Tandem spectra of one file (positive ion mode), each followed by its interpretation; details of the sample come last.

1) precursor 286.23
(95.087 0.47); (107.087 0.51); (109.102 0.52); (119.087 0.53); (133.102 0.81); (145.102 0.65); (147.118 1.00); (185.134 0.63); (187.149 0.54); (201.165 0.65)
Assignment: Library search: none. No confident formula. Low-mass fragments fit 119.087 C9H11+, 109.102 C8H13+, 107.087 C8H11+, 95.087 C7H11+. Retention time: 329 s.

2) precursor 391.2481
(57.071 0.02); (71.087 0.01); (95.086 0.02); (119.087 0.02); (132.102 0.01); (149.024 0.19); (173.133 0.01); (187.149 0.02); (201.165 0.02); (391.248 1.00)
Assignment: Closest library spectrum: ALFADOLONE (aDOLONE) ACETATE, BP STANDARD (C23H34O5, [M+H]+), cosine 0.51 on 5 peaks; too weak to name it. No confident formula. Low-mass fragments fit 173.133 C13H17+, 119.087 C9H11+, 95.086 C7H11+, 71.087 C5H11+, 57.071 C4H9+. Retention time: 330 s.

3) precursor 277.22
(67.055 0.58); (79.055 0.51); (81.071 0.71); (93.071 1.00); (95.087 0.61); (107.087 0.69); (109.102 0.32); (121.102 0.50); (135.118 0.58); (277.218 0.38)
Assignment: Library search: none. No confident formula. Low-mass fragments fit 67.055 C5H7+. Retention time: 330 s.

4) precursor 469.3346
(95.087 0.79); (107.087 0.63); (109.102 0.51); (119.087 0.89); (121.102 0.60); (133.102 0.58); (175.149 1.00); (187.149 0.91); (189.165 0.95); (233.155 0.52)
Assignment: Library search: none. No confident formula. Low-mass fragments fit 119.087 C9H11+, 109.102 C8H13+, 107.087 C8H11+, 95.087 C7H11+. Retention time: 330 s.

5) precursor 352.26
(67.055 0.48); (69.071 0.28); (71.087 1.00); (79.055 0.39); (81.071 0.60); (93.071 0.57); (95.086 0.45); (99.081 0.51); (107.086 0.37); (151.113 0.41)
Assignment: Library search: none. No confident formula. Low-mass fragments fit 107.086 C8H11+, 95.086 C7H11+, 93.071 C7H9+, 81.071 C6H9+, 79.055 C6H7+, 71.087 C5H11+, 69.071 C5H9+, 67.055 C5H7+. Retention time: 330 s.

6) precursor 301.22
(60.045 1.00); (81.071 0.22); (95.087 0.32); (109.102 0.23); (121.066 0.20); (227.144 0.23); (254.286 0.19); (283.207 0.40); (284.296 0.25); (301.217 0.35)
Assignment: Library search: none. No confident formula. Low-mass fragments fit 109.102 C8H13+, 95.087 C7H11+, 81.071 C6H9+, 60.045 C2H6NO+. Retention time: 331 s.

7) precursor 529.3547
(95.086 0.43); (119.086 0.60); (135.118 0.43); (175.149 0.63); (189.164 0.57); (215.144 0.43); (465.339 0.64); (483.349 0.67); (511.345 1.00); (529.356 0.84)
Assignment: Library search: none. No confident formula. Low-mass fragments fit 119.086 C9H11+, 95.086 C7H11+. Retention time: 331 s.

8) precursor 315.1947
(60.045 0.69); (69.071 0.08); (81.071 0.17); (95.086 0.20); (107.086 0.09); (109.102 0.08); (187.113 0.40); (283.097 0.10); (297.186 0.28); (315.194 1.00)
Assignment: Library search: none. No confident formula. Low-mass fragments fit 109.102 C8H13+, 107.086 C8H11+, 95.086 C7H11+, 81.071 C6H9+, 69.071 C5H9+, 60.045 C2H6NO+. Retention time: 332 s.

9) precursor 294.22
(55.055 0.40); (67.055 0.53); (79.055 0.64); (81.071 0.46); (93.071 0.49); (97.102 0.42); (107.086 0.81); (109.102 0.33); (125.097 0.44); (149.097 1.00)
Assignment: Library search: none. No confident formula. Low-mass fragments fit 109.102 C8H13+, 107.086 C8H11+, 97.102 C7H13+, 93.071 C7H9+, 81.071 C6H9+, 79.055 C6H7+, 67.055 C5H7+, 55.055 C4H7+. Retention time: 333 s.

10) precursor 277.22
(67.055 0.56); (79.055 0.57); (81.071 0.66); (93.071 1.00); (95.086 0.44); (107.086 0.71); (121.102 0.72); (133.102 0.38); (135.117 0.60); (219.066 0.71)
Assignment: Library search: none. No confident formula. Low-mass fragments fit 67.055 C5H7+. Retention time: 333 s.

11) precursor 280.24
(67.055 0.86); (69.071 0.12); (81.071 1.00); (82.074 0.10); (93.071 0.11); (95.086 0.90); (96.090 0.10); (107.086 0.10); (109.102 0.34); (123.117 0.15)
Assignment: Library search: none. No confident formula. Low-mass fragments fit 109.102 C8H13+, 107.086 C8H11+, 95.086 C7H11+, 93.071 C7H9+, 81.071 C6H9+, 69.071 C5H9+, 67.055 C5H7+. Retention time: 334 s.

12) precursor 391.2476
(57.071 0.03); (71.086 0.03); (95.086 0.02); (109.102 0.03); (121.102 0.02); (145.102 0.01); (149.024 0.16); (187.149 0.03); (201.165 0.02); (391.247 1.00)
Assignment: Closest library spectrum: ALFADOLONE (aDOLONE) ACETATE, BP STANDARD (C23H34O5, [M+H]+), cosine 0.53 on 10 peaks; too weak to name it. No confident formula. Low-mass fragments fit 109.102 C8H13+, 95.086 C7H11+, 71.086 C5H11+, 57.071 C4H9+. Retention time: 335 s.

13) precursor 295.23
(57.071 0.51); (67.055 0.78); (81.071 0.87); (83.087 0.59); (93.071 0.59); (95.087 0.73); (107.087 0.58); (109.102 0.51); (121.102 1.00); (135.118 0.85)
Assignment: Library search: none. No confident formula. Low-mass fragments fit 109.102 C8H13+, 107.087 C8H11+, 95.087 C7H11+, 93.071 C7H9+, 83.087 C6H11+, 81.071 C6H9+, 67.055 C5H7+, 57.071 C4H9+. Retention time: 335 s.

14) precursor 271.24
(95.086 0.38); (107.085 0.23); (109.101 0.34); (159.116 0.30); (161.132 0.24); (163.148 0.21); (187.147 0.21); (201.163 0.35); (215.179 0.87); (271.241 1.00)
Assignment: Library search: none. No confident formula. Low-mass fragments fit 95.086 C7H11+. Retention time: 336 s.

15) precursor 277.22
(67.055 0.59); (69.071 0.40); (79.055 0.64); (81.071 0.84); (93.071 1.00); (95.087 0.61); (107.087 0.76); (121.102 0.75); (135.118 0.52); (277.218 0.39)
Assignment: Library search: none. No confident formula. Low-mass fragments fit 69.071 C5H9+, 67.055 C5H7+. Retention time: 337 s.

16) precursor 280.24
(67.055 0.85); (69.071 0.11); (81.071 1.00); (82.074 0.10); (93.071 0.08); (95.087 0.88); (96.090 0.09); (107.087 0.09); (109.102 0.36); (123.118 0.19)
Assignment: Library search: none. No confident formula. Low-mass fragments fit 109.102 C8H13+, 107.087 C8H11+, 95.087 C7H11+, 93.071 C7H9+, 81.071 C6H9+, 69.071 C5H9+, 67.055 C5H7+. Retention time: 338 s.

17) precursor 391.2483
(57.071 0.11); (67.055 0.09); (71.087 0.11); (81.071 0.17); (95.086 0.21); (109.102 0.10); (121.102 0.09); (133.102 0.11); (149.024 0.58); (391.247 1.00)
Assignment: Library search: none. No confident formula. Low-mass fragments fit 109.102 C8H13+, 95.086 C7H11+, 81.071 C6H9+, 71.087 C5H11+, 67.055 C5H7+, 57.071 C4H9+. Retention time: 338 s.

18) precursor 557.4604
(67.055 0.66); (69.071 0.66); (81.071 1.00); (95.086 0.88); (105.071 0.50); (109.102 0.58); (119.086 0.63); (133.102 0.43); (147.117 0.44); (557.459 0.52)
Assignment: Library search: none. No confident formula. Low-mass fragments fit 119.086 C9H11+, 109.102 C8H13+, 105.071 C8H9+, 95.086 C7H11+, 81.071 C6H9+, 69.071 C5H9+, 67.055 C5H7+. Retention time: 338 s.

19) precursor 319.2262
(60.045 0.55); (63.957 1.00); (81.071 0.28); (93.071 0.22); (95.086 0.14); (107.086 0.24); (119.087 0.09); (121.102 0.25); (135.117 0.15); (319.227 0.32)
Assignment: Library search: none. No confident formula. Low-mass fragments fit 119.087 C9H11+, 107.086 C8H11+, 95.086 C7H11+, 93.071 C7H9+, 81.071 C6H9+, 60.045 C2H6NO+. Retention time: 339 s.

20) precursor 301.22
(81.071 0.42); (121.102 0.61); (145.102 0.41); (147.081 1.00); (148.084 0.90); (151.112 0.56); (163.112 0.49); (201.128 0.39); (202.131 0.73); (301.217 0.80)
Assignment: The ion at 151.112 would be the monomer if this is a proton-bound dimer. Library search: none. No confident formula. Low-mass fragments fit 81.071 C6H9+. Retention time: 340 s.

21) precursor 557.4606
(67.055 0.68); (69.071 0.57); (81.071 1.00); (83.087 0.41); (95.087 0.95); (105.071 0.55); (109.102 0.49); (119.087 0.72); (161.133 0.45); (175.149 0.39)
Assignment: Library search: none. No confident formula. Low-mass fragments fit 161.133 C12H17+, 119.087 C9H11+, 109.102 C8H13+, 105.071 C8H9+, 95.087 C7H11+, 83.087 C6H11+, 81.071 C6H9+, 69.071 C5H9+, 67.055 C5H7+. Retention time: 341 s.

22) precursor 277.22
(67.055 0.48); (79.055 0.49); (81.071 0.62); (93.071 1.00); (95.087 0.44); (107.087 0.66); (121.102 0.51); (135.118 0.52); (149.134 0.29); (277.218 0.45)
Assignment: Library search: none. No confident formula. Low-mass fragments fit 67.055 C5H7+. Retention time: 341 s.

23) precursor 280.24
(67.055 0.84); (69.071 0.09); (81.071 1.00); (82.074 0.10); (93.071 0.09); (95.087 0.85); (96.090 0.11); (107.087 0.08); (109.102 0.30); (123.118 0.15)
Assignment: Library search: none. No confident formula. Low-mass fragments fit 109.102 C8H13+, 107.087 C8H11+, 95.087 C7H11+, 93.071 C7H9+, 81.071 C6H9+, 69.071 C5H9+, 67.055 C5H7+. Retention time: 341 s.

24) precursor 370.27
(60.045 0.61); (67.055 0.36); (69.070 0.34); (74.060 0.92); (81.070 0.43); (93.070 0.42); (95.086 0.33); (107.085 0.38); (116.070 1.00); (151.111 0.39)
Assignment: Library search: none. No confident formula. Low-mass fragments fit 116.070 C5H10NO2+, 95.086 C7H11+, 93.070 C7H9+, 81.070 C6H9+, 74.060 C3H8NO+, 69.070 C5H9+, 67.055 C5H7+, 60.045 C2H6NO+. Retention time: 343 s.

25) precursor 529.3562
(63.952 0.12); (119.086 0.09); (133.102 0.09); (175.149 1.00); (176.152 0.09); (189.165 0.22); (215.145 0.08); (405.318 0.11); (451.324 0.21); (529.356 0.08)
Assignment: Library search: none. No confident formula. Low-mass fragments fit 119.086 C9H11+. Retention time: 344 s.

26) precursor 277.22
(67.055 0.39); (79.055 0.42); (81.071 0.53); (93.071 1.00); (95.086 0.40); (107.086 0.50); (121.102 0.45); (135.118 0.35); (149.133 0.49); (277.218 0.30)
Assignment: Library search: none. No confident formula. Low-mass fragments fit 67.055 C5H7+. Retention time: 345 s.

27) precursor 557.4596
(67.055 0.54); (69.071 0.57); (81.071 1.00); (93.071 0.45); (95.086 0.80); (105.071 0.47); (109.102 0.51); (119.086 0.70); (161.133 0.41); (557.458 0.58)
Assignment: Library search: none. No confident formula. Low-mass fragments fit 161.133 C12H17+, 119.086 C9H11+, 109.102 C8H13+, 105.071 C8H9+, 95.086 C7H11+, 93.071 C7H9+, 81.071 C6H9+, 69.071 C5H9+, 67.055 C5H7+. Retention time: 345 s.

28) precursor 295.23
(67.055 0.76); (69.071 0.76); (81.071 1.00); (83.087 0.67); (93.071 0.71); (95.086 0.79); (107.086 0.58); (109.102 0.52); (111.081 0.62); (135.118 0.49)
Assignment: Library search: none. No confident formula. Low-mass fragments fit 109.102 C8H13+, 107.086 C8H11+, 95.086 C7H11+, 93.071 C7H9+, 83.087 C6H11+, 81.071 C6H9+, 69.071 C5H9+, 67.055 C5H7+. Retention time: 345 s.

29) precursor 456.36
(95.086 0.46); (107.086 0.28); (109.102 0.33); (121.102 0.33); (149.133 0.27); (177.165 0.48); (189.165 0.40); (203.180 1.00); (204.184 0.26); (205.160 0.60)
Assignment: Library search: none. No confident formula. Low-mass fragments fit 149.133 C11H17+, 109.102 C8H13+, 107.086 C8H11+, 95.086 C7H11+. Retention time: 347 s.

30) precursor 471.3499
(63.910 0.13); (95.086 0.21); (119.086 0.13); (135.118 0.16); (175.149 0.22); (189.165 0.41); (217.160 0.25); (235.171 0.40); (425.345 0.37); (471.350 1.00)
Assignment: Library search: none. No confident formula. Low-mass fragments fit 119.086 C9H11+, 95.086 C7H11+. Retention time: 348 s.

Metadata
Species: Euphorbiaceae
Mass spectrometer: Q-Exactive Plus
Preparation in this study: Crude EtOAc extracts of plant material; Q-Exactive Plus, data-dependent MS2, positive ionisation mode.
Sample metadata: setting: New Caledonia; extract: ethyl acetate; material: plant crude extract; method: Q-Exactive Plus, ddMS2, positive mode
Data set: New Caledonian Euphorbiaceae part1
